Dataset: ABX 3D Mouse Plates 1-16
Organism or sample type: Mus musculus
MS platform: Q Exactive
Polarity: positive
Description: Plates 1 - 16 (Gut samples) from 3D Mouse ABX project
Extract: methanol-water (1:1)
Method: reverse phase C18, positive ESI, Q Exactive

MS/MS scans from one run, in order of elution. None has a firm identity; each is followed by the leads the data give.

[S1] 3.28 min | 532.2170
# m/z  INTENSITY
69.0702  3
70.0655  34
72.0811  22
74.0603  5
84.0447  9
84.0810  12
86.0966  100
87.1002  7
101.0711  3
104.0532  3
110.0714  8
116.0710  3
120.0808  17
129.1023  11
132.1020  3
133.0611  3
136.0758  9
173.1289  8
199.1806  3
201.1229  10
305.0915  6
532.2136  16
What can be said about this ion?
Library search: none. Formula: undetermined. Fragments with one fitting formula: 173.1289 C8H17N2O2+, 136.0758 C8H10NO+, 129.1023 C6H13N2O+, 120.0808 C8H10N+, 110.0714 C5H8N3+, 86.0966 C5H12N+, 84.0810 C5H10N+, 84.0447 C4H6NO+, 74.0603 C3H8NO+, 72.0811 C4H10N+, 70.0655 C4H8N+.

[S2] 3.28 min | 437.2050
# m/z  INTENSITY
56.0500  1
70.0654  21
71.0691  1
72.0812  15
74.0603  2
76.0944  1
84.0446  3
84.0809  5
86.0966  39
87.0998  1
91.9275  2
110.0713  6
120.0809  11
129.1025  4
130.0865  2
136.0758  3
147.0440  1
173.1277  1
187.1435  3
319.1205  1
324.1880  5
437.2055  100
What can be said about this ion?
C23H30N2NaO5+; most likely C23H30N2O5 as [M+Na]+. No structure assigned. This ion alone may not settle the call.
Assigned peaks: 70.0654: C4H8N+; 72.0812: C4H10N+; 74.0603: C3H8NO+; 84.0446: C4H6NO+; 84.0809: C5H10N+; 86.0966: C5H12N+; 120.0809: C8H10N+; 129.1025: C6H13N2O+; 130.0865: C6H12NO2+; 136.0758: C8H10NO+; 187.1435: C9H19N2O2+; 437.2055: precursor

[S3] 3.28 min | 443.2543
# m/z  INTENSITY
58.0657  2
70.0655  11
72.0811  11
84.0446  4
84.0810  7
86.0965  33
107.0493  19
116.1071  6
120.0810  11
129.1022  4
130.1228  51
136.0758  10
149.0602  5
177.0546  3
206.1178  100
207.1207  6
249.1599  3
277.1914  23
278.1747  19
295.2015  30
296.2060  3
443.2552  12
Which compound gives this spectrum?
C25H35N2O5+; most likely C25H34N2O5 as [M+H]+. No structure assigned. A better scan would help confirm this.
Candidates for C25H34N2O5 [M+H]+, with the chance of each: O=C(CCc1ccc(O)cc1)NCCCN(CCCCO)C(=O)CCc1ccc(O)cc1 (in silico): 0.13; none of these: 0.87
Assigned peaks: 70.0655: C4H8N+; 72.0811: C4H10N+; 84.0810: C5H10N+; 86.0965: C5H12N+; 107.0493: C7H7O+; 116.1071: C6H14NO+; 120.0810: C8H10N+; 130.1228: C7H16NO+; 136.0758: C8H10NO+; 149.0602: C9H9O2+; 206.1178: C12H16NO2+; 277.1914: C16H25N2O2+; 278.1747: C16H24NO3+; 295.2015: C16H27N2O3+; 443.2552: precursor

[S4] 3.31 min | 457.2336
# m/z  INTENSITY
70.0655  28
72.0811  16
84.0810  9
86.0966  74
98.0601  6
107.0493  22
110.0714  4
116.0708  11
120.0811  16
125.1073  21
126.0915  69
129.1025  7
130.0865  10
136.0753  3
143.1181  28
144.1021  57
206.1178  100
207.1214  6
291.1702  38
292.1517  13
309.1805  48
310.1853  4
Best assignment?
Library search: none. Formula candidates: C25H33N2O6+ 0.62. Under C25H33N2O6+: peaks explained: 309.1805 C16H25N2O4+, 291.1702 C16H23N2O3+, 206.1178 C12H16NO2+, 144.1021 C7H14NO2+, 143.1181 C7H15N2O+, 130.0865 C6H12NO2+, 129.1025 C6H13N2O+, 126.0915 C7H12NO+, 125.1073 C7H13N2+, 120.0811 C8H10N+, 116.0708 C5H10NO2+, 107.0493 C7H7O+, 98.0601 C5H8NO+, 86.0966 C5H12N+, 84.0810 C5H10N+, 72.0811 C4H10N+, 70.0655 C4H8N+.

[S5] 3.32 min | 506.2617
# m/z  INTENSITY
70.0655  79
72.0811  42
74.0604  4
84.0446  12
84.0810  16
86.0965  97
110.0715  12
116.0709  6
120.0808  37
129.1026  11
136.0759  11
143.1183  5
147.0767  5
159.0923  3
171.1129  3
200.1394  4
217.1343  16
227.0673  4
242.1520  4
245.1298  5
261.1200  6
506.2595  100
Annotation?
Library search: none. Formula: undetermined. Fragments with one fitting formula: 147.0767 C5H11N2O3+, 136.0759 C8H10NO+, 129.1026 C6H13N2O+, 120.0808 C8H10N+, 116.0709 C5H10NO2+, 110.0715 C5H8N3+, 86.0965 C5H12N+, 84.0810 C5H10N+, 84.0446 C4H6NO+, 72.0811 C4H10N+, 70.0655 C4H8N+.

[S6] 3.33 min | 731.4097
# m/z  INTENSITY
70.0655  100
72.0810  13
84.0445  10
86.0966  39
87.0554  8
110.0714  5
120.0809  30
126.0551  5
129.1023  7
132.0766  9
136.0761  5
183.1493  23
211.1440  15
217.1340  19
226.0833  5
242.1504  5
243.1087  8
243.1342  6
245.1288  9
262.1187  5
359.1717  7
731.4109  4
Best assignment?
[M+H]+ of C35H54N8O9; a weak lead is CC(C)CC(N)C(=O)N1CCCC1C(=O)NC(Cc1ccccc1)C(=O)NC(CC(N)=O)C(=O)NC(CCC(N)=O)C(=O)NC(CC(C)C)C(=O)O or something close to it. Likely class: Polypeptides.
Candidates for C35H54N8O9 [M+H]+, with the chance of each: CC(C)CC(N)C(=O)N1CCCC1C(=O)NC(Cc1ccccc1)C(=O)NC(CC(N)=O)C(=O)NC(CCC(N)=O)C(=O)NC(CC(C)C)C(=O)O: 0.27; none of these: 0.73
Assigned peaks: 70.0655: C4H8N+; 72.0810: C4H10N+; 84.0445: C4H6NO+; 86.0966: C5H12N+; 87.0554: C3H7N2O+; 110.0714: C5H8N3+; 120.0809: C8H10N+; 126.0551: C6H8NO2+; 129.1023: C6H13N2O+; 132.0766: C4H10N3O2+; 136.0761: C8H10NO+; 183.1493: C10H19N2O+; 211.1440: C11H19N2O2+; 217.1340: C13H17N2O+; 242.1504: C11H20N3O3+; 243.1342: C11H19N2O4+; 245.1288: C14H17N2O2+; 262.1187: C13H16N3O3+; 731.4109: precursor

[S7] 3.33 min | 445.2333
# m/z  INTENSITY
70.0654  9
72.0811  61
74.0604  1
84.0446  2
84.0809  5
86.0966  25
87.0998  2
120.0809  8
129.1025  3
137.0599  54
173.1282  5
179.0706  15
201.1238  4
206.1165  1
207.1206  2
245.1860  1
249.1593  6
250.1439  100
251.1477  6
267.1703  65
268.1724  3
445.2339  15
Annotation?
[M+H]+ of C24H32N2O6; best candidate, uncertain: JBIR-94, COc1cc(CCC(=O)NCCCCNC(=O)CCc2ccc(O)c(OC)c2)ccc1O.
Candidates for C24H32N2O6 [M+H]+, with the chance of each: JBIR-94, COc1cc(CCC(=O)NCCCCNC(=O)CCc2ccc(O)c(OC)c2)ccc1O: 0.69; none of these: 0.31
Assigned peaks: 70.0654: C4H8N+; 72.0811: C4H10N+; 84.0809: C5H10N+; 86.0966: C5H12N+; 120.0809: C8H10N+; 137.0599: C8H9O2+; 173.1282: C8H17N2O2+; 179.0706: C10H11O3+; 249.1593: C14H21N2O2+; 250.1439: C14H20NO3+; 267.1703: C14H23N2O3+; 445.2339: precursor

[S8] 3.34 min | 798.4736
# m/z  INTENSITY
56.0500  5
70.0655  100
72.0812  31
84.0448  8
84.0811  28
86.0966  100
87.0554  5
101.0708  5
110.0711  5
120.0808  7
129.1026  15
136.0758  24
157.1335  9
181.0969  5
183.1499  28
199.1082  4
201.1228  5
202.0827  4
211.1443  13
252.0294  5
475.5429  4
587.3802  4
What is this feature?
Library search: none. Formula: undetermined. Fragments with one fitting formula: 136.0758 C8H10NO+, 129.1026 C6H13N2O+, 120.0808 C8H10N+, 110.0711 C5H8N3+, 86.0966 C5H12N+, 84.0811 C5H10N+, 84.0448 C4H6NO+, 72.0812 C4H10N+, 70.0655 C4H8N+, 56.0500 C3H6N+.

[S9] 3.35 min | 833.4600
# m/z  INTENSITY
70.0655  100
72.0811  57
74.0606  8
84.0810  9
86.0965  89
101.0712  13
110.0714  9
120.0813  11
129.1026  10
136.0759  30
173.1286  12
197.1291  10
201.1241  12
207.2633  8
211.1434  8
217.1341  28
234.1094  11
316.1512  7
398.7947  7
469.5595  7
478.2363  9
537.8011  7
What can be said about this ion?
Ion formula probably C39H62N9O11+. The selected precursor is its M+1 isotope peak.

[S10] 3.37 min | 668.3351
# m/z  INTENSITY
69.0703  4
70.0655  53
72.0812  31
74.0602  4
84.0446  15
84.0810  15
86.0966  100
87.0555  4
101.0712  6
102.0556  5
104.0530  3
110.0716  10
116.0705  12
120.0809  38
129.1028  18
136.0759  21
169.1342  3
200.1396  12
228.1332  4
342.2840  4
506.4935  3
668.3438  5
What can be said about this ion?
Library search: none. Formula: undetermined. Fragments with one fitting formula: 136.0759 C8H10NO+, 129.1028 C6H13N2O+, 120.0809 C8H10N+, 116.0705 C5H10NO2+, 101.0712 C4H9N2O+, 86.0966 C5H12N+, 84.0810 C5H10N+, 84.0446 C4H6NO+, 72.0812 C4H10N+, 70.0655 C4H8N+.

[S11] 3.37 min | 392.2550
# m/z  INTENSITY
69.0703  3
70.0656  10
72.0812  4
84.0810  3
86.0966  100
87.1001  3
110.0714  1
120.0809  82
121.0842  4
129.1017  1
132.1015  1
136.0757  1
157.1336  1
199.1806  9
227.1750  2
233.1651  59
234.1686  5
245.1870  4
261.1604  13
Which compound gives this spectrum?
[M+H]+ of C21H33N3O4; a weak lead is Leu-Phe-Ile, CCC(C)C(NC(=O)C(Cc1ccccc1)NC(=O)C(N)CC(C)C)C(=O)O or something close to it.
Candidates for C21H33N3O4 [M+H]+, with the chance of each: Ile-Phe-Ile, CCC(C)C(N)C(=O)NC(Cc1ccccc1)C(=O)NC(C(=O)O)C(C)CC: 0.09; Leu-Phe-Ile, CCC(C)C(NC(=O)C(Cc1ccccc1)NC(=O)C(N)CC(C)C)C(=O)O: 0.07; Leu-Phe-Leu, CC(C)CC(N)C(=O)NC(Cc1ccccc1)C(=O)NC(CC(C)C)C(=O)O: 0.05; Ile-Phe-Leu, CCC(C)C(N)C(=O)NC(Cc1ccccc1)C(=O)NC(CC(C)C)C(=O)O: 0.03; none of these: 0.76
Assigned peaks: 70.0656: C4H8N+; 86.0966: C5H12N+; 120.0809: C8H10N+; 199.1806: C11H23N2O+; 233.1651: C14H21N2O+; 261.1604: C15H21N2O2+

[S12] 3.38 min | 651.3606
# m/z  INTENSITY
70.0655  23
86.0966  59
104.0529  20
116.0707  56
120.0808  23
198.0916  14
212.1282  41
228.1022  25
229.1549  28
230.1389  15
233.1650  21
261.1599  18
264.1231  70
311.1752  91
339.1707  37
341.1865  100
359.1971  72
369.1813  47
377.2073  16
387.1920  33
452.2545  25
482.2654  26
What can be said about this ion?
Ion formula probably C32H51N4O10+.
Assigned peaks: 70.0655: C4H8N+; 86.0966: C5H12N+; 116.0707: C5H10NO2+; 120.0808: C8H10N+; 198.0916: C13H12NO+; 212.1282: C11H18NO3+; 228.1022: C14H14NO2+; 229.1549: C11H21N2O3+; 230.1389: C11H20NO4+; 233.1650: C14H21N2O+; 261.1599: C15H21N2O2+; 264.1231: C14H18NO4+; 311.1752: C19H23N2O2+; 339.1707: C20H23N2O3+; 341.1865: C20H25N2O3+; 359.1971: C20H27N2O4+; 369.1813: C21H25N2O4+; 377.2073: C20H29N2O5+; 387.1920: C21H27N2O5+; 452.2545: C28H36O5+•; 482.2654: C29H38O6+•

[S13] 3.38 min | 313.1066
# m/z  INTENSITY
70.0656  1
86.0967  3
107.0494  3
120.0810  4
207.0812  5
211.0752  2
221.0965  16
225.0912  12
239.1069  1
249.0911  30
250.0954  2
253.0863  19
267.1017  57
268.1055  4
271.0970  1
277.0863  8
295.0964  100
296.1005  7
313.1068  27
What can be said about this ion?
C18H17O5+; most likely C18H16O5 as [M+H]+. No structure assigned.
Assigned peaks: 207.0812: C15H11O+; 221.0965: C16H13O+; 225.0912: C15H13O2+; 249.0911: C17H13O2+; 253.0863: C16H13O3+; 267.1017: C17H15O3+; 277.0863: C18H13O3+; 295.0964: C18H15O4+; 313.1068: precursor

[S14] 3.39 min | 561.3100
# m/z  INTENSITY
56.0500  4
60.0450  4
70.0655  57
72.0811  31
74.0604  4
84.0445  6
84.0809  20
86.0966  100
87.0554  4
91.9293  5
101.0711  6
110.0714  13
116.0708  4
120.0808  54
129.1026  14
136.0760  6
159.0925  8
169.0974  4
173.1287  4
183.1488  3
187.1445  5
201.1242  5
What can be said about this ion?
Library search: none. Formula: undetermined. Fragments with one fitting formula: 159.0925 C10H11N2+, 136.0760 C8H10NO+, 129.1026 C6H13N2O+, 120.0808 C8H10N+, 110.0714 C5H8N3+, 101.0711 C4H9N2O+, 86.0966 C5H12N+, 84.0809 C5H10N+, 84.0445 C4H6NO+, 72.0811 C4H10N+, 70.0655 C4H8N+.

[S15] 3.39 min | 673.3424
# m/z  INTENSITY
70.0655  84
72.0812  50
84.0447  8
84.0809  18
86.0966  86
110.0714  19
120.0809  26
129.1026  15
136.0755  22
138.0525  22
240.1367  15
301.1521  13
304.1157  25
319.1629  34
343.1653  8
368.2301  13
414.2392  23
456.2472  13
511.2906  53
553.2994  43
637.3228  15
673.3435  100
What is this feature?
Ion formula probably C32H50N4NaO10+.
Assigned peaks: 70.0655: C4H8N+; 72.0812: C4H10N+; 84.0447: C4H6NO+; 84.0809: C5H10N+; 86.0966: C5H12N+; 110.0714: C5H8N3+; 120.0809: C8H10N+; 129.1026: C6H13N2O+; 136.0755: C8H10NO+; 138.0525: C5H9NNaO2+; 240.1367: C14H19NNaO+; 343.1653: C19H23N2O4+; 456.2472: C23H35N3NaO5+; 673.3435: precursor

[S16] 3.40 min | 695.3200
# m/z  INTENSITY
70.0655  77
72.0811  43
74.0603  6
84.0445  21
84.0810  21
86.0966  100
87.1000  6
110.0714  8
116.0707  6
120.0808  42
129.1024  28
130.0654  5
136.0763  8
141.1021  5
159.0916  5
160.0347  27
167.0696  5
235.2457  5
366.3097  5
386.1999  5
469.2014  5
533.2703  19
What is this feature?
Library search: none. Formula: undetermined. Precursor loses C6H10O5 to 533.2703. Fragments with one fitting formula: 159.0916 C10H11N2+, 136.0763 C8H10NO+, 130.0654 C9H8N+, 129.1024 C6H13N2O+, 120.0808 C8H10N+, 116.0707 C5H10NO2+, 110.0714 C5H8N3+, 86.0966 C5H12N+, 84.0810 C5H10N+, 84.0445 C4H6NO+, 74.0603 C3H8NO+, 72.0811 C4H10N+, 70.0655 C4H8N+.

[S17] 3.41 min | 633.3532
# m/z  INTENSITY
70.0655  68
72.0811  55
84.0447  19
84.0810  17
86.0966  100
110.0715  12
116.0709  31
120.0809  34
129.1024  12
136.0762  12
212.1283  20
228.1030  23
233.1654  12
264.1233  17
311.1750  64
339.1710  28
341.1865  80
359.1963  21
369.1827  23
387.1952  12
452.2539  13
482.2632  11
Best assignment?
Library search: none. Formula candidates: C37H49N2O7+ 0.18. Fragments with one fitting formula: 136.0762 C8H10NO+, 129.1024 C6H13N2O+, 120.0809 C8H10N+, 116.0709 C5H10NO2+, 110.0715 C5H8N3+, 86.0966 C5H12N+, 84.0810 C5H10N+, 84.0447 C4H6NO+, 72.0811 C4H10N+, 70.0655 C4H8N+.

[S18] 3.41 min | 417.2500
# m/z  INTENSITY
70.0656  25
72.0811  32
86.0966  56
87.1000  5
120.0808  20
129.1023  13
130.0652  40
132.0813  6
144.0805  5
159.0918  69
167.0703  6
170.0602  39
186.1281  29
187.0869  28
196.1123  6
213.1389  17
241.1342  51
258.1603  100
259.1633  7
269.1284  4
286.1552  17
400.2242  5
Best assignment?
[M+H]+ of C22H32N4O4; a weak lead is CCC(C)C(NC(=O)C(NC(=O)C(N)Cc1c[nH]c2ccccc12)C(C)C)C(=O)O or something close to it.
Candidates for C22H32N4O4 [M+H]+, with the chance of each: CCC(C)C(NC(=O)C(NC(=O)C(N)Cc1c[nH]c2ccccc12)C(C)C)C(=O)O: 0.37; CC(C)CC(NC(=O)C(NC(=O)C(N)Cc1c[nH]c2ccccc12)C(C)C)C(=O)O: 0.17; none of these: 0.46
Assigned peaks: 70.0656: C4H8N+; 72.0811: C4H10N+; 86.0966: C5H12N+; 120.0808: C8H10N+; 129.1023: C6H13N2O+; 130.0652: C9H8N+; 132.0813: C9H10N+; 144.0805: C10H10N+; 159.0918: C10H11N2+; 167.0703: C9H11O3+; 170.0602: C11H8NO+; 186.1281: C13H16N+; 187.0869: C11H11N2O+; 196.1123: C14H14N+; 213.1389: C14H17N2+; 241.1342: C15H17N2O+; 258.1603: C15H20N3O+; 269.1284: C16H17N2O2+; 286.1552: C16H20N3O2+; 400.2242: C22H30N3O4+

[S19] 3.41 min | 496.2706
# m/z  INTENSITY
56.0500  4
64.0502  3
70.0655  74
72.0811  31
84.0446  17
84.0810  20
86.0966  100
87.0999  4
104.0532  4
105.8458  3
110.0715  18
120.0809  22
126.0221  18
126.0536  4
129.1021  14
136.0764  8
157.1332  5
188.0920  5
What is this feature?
Composition C26H42NO6S+; not identified further. A better scan would help confirm this.
Assigned peaks: 56.0500: C3H6N+; 70.0655: C4H8N+; 72.0811: C4H10N+; 84.0446: C4H6NO+; 84.0810: C5H10N+; 86.0966: C5H12N+; 104.0532: C4H10NS+; 120.0809: C8H10N+; 126.0221: C2H8NO3S+; 136.0764: C8H10NO+; 188.0920: C8H14NO4+

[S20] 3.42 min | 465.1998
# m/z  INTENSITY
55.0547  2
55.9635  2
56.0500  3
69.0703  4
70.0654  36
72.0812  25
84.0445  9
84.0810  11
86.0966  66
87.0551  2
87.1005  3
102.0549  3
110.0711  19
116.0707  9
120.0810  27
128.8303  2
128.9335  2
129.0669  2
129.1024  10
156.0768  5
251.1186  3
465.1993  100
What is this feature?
C24H30N2NaO6+; most likely C24H30N2O6 as [M+Na]+. No structure assigned. This ion alone may not settle the call.
Assigned peaks: 69.0703: C5H9+; 70.0654: C4H8N+; 72.0812: C4H10N+; 84.0445: C4H6NO+; 84.0810: C5H10N+; 86.0966: C5H12N+; 102.0549: C4H8NO2+; 116.0707: C5H10NO2+; 120.0810: C8H10N+; 129.1024: C6H13N2O+; 465.1993: precursor

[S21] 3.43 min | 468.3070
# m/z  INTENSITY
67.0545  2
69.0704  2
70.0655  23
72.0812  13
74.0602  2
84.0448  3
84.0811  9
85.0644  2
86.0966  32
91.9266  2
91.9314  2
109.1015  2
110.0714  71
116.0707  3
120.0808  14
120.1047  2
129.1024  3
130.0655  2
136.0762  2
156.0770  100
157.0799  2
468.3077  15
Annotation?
Ion formula probably C24H42N3O6+. A better scan would help confirm this.
Assigned peaks: 70.0655: C4H8N+; 72.0812: C4H10N+; 84.0811: C5H10N+; 86.0966: C5H12N+; 110.0714: C5H8N3+; 120.0808: C8H10N+; 156.0770: C6H10N3O2+; 468.3077: precursor

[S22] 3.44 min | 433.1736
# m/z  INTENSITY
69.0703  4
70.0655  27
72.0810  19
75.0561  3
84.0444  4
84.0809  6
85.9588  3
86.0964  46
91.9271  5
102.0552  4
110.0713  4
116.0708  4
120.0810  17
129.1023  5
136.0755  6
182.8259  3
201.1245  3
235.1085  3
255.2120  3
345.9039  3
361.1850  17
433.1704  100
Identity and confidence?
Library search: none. Formula: undetermined. Fragments with one fitting formula: 129.1023 C6H13N2O+, 120.0810 C8H10N+, 116.0708 C5H10NO2+, 110.0713 C5H8N3+, 102.0552 C4H8NO2+, 86.0964 C5H12N+, 84.0809 C5H10N+, 84.0444 C4H6NO+, 75.0561 C2H7N2O+, 72.0810 C4H10N+, 70.0655 C4H8N+, 69.0703 C5H9+.
